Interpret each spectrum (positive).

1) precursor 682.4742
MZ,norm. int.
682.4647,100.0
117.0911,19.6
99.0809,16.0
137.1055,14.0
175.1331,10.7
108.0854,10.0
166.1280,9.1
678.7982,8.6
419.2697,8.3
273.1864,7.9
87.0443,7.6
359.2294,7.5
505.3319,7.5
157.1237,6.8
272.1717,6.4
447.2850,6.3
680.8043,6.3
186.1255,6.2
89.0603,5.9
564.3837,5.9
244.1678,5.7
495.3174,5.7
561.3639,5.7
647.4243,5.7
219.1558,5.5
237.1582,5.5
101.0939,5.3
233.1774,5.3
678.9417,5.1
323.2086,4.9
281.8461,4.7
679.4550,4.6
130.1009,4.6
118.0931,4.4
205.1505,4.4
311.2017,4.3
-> Small ions: 117.0911 C6H13O2+, 99.0809 C6H11O+, 89.0603 C4H9O2+, 87.0443 C4H7O2+. Often a marker: 89.0603 (polyethylene glycol unit); isomers are possible. No formula scored well. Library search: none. It comes off at 562 s.

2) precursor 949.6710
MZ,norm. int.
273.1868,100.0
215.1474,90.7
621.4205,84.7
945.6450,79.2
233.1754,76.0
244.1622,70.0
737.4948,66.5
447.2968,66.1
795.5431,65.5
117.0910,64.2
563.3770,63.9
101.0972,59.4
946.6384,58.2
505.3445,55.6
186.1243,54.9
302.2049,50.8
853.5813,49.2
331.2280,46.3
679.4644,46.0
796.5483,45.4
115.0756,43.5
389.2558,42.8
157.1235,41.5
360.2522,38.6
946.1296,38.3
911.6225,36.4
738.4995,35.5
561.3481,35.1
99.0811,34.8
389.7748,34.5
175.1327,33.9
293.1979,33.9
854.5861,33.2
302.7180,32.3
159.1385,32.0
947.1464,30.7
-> Small ions: 117.0910 C6H13O2+, 115.0756 C6H11O2+. No formula scored well. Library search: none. It comes off at 562 s.

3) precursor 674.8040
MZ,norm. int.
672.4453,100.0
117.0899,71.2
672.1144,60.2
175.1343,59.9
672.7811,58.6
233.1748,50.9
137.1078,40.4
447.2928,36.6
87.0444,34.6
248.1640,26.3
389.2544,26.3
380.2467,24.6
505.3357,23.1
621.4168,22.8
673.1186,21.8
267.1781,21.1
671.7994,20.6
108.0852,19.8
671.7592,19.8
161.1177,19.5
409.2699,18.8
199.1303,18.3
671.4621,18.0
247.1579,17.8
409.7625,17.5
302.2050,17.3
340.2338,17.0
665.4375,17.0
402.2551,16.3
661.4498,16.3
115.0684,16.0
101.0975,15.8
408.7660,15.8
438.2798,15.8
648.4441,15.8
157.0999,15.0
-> Small ions: 161.1177 C8H17O3+, 137.1078 C8H13N2+, 87.0444 C4H7O2+. No formula scored well. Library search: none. It comes off at 562 s.

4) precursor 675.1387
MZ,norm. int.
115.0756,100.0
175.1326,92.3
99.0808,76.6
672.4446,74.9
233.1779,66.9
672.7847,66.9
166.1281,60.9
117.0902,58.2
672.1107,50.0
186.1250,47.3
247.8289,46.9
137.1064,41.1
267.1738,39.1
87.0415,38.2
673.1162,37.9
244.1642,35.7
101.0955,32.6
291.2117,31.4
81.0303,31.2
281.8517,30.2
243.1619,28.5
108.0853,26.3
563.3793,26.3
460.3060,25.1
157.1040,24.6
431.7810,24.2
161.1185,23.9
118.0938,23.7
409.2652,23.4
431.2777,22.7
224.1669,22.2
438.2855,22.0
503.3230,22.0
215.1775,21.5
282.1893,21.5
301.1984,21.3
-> Small ions: 137.1064 C8H13N2+, 115.0756 C6H11O2+, 99.0808 C6H11O+. No formula scored well. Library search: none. It comes off at 563 s.

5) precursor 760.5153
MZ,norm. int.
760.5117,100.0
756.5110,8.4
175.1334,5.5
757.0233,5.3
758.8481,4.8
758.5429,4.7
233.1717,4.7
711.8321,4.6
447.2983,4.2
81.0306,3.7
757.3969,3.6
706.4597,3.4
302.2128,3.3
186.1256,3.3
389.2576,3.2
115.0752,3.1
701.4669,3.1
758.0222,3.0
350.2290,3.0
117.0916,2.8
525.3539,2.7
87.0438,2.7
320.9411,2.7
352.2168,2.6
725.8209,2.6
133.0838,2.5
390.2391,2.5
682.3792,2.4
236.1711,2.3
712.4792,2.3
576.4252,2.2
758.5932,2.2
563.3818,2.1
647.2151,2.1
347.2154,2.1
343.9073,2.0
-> Small ions: 115.0752 C6H11O2+, 87.0438 C4H7O2+. No formula scored well. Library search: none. It comes off at 564 s.

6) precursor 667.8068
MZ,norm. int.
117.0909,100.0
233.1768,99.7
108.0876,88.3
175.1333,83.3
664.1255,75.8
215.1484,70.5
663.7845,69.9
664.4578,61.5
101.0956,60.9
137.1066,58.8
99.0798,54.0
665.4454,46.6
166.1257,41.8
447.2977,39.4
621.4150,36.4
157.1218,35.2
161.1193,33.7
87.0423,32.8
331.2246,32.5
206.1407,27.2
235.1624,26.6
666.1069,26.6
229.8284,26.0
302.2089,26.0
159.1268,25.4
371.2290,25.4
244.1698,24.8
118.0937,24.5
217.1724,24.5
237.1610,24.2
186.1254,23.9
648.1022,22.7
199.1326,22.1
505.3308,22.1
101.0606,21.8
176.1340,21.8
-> Small ions: 137.1066 C8H13N2+, 117.0909 C6H13O2+. No formula scored well. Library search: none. It comes off at 565 s.

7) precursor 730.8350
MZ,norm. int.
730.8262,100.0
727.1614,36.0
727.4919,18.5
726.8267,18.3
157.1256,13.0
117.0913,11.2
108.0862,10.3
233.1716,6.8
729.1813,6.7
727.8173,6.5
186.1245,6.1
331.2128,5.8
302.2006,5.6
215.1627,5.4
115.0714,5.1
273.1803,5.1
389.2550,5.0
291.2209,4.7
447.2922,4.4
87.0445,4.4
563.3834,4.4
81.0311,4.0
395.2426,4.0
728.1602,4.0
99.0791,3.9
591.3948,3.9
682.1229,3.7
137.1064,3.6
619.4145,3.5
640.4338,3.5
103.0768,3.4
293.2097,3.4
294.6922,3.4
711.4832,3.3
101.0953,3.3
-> Small ions: 137.1064 C8H13N2+, 117.0913 C6H13O2+, 87.0445 C4H7O2+. No formula scored well. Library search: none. It comes off at 567 s.

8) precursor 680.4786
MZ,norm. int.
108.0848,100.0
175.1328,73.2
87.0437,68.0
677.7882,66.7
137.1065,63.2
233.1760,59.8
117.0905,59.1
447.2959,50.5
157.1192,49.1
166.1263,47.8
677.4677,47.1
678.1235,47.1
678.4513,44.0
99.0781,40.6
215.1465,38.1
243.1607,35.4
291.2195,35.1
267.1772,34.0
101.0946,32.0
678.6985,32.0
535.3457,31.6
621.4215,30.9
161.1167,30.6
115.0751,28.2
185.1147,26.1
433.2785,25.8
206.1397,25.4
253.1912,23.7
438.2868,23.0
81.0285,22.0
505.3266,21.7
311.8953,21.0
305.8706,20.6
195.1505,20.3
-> Small ions: 161.1167 C8H17O3+, 137.1065 C8H13N2+, 115.0751 C6H11O2+, 87.0437 C4H7O2+. No formula scored well. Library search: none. It comes off at 567 s.

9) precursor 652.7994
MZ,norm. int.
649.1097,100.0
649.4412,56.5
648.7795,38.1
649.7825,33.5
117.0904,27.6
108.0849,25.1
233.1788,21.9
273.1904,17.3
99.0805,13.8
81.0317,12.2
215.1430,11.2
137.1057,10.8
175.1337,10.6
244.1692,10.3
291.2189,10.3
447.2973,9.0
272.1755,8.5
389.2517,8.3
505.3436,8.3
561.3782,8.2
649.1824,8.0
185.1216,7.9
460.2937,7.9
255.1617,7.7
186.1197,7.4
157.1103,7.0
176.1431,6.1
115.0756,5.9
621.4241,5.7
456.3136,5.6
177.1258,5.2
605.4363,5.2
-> Small ions: 115.0756 C6H11O2+, 99.0805 C6H11O+. No formula scored well. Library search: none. It comes off at 568 s.

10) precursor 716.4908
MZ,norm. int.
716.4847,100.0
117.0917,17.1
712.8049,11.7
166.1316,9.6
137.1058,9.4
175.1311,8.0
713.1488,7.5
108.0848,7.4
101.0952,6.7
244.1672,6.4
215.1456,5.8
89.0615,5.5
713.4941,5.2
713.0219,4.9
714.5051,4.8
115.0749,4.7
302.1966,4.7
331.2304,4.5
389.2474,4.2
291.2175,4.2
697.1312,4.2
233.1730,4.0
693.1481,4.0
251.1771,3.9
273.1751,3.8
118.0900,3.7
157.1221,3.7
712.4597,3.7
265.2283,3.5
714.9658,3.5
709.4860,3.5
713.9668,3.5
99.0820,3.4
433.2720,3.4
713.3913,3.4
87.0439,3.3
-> Small ions: 157.1221 C9H17O2+, 87.0439 C4H7O2+. No formula scored well. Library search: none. It comes off at 570 s.

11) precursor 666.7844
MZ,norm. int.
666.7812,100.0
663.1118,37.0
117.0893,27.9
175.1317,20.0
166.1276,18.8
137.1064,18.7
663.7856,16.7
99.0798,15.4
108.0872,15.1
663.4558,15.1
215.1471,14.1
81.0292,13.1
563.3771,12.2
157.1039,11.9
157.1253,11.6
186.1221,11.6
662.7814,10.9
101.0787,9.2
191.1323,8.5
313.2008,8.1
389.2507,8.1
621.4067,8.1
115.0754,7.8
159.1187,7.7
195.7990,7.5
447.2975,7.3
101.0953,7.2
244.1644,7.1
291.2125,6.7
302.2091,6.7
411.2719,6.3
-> Small ions: 137.1064 C8H13N2+, 115.0754 C6H11O2+. No formula scored well. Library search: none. It comes off at 570 s.

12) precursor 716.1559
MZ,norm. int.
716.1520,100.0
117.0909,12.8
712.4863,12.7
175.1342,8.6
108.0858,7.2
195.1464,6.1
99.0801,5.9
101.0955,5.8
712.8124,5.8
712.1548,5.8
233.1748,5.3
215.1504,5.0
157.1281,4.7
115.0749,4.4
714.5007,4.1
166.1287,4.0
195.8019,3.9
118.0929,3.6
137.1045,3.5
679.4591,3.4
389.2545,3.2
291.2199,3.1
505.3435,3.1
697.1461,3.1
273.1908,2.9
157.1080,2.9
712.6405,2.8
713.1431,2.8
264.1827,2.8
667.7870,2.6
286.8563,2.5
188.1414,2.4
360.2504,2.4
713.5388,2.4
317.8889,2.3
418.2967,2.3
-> Small ions: 157.1080 C6H13N4O+, 117.0909 C6H13O2+, 99.0801 C6H11O+. No formula scored well. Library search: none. It comes off at 571 s.

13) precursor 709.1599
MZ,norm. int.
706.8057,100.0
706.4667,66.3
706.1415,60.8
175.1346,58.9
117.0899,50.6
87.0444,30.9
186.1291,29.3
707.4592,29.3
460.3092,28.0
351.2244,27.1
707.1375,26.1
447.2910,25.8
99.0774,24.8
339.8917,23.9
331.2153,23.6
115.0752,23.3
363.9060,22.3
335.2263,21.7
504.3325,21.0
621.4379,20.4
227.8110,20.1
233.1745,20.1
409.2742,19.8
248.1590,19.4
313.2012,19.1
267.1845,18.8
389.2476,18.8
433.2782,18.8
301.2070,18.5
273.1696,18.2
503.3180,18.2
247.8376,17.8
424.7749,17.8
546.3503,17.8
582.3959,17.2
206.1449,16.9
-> Small ions: 115.0752 C6H11O2+, 87.0444 C4H7O2+. No formula scored well. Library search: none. It comes off at 571 s.

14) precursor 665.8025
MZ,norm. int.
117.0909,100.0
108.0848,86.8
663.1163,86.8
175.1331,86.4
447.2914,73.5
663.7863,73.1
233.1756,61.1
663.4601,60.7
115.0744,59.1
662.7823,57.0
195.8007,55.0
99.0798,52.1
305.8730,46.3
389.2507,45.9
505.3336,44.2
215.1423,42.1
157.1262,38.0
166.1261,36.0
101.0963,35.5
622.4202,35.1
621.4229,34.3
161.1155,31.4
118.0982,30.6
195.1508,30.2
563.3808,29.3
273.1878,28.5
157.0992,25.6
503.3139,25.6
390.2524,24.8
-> Small ions: 117.0909 C6H13O2+, 101.0963 C6H13O+. No formula scored well. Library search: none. It comes off at 572 s.

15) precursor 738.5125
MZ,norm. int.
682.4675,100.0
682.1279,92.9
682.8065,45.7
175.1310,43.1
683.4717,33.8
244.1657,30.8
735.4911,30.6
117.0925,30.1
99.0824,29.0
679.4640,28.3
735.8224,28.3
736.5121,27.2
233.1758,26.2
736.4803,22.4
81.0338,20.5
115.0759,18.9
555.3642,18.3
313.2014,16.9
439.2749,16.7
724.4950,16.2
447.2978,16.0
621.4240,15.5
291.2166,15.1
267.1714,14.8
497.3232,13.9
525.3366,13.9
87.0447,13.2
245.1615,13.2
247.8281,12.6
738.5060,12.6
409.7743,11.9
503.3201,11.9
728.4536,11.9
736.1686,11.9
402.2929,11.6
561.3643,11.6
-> Small ions: 115.0759 C6H11O2+, 81.0338 C5H5O+. No formula scored well. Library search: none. It comes off at 572 s.

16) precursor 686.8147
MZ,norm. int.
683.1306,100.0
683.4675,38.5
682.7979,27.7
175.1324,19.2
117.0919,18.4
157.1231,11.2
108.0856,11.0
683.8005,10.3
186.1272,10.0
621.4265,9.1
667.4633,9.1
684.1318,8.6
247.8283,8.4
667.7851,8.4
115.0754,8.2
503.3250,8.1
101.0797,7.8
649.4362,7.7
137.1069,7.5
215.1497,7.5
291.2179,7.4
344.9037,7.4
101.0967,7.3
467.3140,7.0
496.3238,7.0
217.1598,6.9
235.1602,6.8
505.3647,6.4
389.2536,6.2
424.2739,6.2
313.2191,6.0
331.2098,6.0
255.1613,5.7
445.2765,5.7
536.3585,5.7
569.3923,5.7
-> Small ions: 137.1069 C8H13N2+, 115.0754 C6H11O2+, 101.0967 C6H13O+. No formula scored well. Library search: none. It comes off at 576 s.
